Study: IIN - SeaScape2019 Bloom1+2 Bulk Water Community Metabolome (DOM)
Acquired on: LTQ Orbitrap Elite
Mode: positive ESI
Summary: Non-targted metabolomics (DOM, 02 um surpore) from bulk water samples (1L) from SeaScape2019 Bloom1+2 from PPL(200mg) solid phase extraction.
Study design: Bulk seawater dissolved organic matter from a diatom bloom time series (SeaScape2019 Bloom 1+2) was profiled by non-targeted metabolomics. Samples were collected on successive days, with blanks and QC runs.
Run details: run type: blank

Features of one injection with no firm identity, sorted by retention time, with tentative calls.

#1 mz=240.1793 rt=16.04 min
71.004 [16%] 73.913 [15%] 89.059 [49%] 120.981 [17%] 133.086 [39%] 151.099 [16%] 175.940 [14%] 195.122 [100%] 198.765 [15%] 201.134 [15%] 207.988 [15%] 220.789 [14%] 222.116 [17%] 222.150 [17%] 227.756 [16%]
Ion formula C10H26NO5+; adduct and structure open. This scan alone may not settle the call.

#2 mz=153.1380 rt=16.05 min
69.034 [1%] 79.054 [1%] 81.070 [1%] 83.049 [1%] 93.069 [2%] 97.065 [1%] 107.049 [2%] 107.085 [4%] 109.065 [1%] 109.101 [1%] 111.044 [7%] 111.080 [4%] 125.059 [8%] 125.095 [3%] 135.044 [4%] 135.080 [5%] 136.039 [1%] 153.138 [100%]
Ion formula probably C9H17N2+. The call may need more than this one scan.

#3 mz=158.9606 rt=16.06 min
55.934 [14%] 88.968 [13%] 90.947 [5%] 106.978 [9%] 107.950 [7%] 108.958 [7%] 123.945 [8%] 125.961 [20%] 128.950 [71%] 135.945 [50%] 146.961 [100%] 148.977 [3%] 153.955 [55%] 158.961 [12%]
Likely inorganic or metal-containing ion. Confidence 0.80.

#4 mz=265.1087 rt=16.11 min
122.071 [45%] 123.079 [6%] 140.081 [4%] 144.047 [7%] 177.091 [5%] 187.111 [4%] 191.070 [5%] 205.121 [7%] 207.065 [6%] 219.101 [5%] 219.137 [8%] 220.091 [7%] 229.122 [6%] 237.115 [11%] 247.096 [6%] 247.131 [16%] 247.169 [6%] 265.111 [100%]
Ion formula probably C12H17N4OS+. Confidence 0.79.
Fragment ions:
- 122.071 C6H8N3+
- 123.079 C6H9N3+•
- 140.081 C6H10N3O+
- 144.047 C6H10NOS+
- 205.121 C11H15N3O+•
- 237.115 C11H17N4S+ (loss of CO)
- 265.111 C12H17N4OS+ (precursor)

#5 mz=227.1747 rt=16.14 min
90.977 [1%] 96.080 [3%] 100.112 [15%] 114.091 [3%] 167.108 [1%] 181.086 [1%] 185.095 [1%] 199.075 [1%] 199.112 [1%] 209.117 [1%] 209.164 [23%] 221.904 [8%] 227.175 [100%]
Losses from the precursor: H2O to 209.164. Small ions: 100.112 C6H14N+, 96.080 C6H10N+.

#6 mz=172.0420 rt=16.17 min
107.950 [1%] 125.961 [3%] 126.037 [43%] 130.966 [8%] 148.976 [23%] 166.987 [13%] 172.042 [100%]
Likely formula C7H9NO2S ([M+H]+, ion C7H10NO2S+).

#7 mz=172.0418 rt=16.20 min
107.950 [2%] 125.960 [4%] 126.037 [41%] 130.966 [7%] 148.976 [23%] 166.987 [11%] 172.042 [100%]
Likely formula C7H9NO2S ([M+H]+, ion C7H10NO2S+).

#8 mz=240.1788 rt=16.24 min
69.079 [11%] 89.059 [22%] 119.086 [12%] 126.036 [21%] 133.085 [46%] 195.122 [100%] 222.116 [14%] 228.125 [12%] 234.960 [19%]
Likely formula C10H22O5 ([M+NH4]+, ion C10H26NO5+). Confidence 0.79.
Chance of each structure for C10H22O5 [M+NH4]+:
- 3,6,9,12-Tetraoxatetradecan-1-ol, CCOCCOCCOCCOCCO: 0.49
- something else: 0.51
Fragment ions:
- 89.059 C4H9O2+
- 119.086 C9H11+
- 195.122 C8H19O5+ (loss of C2H7N)
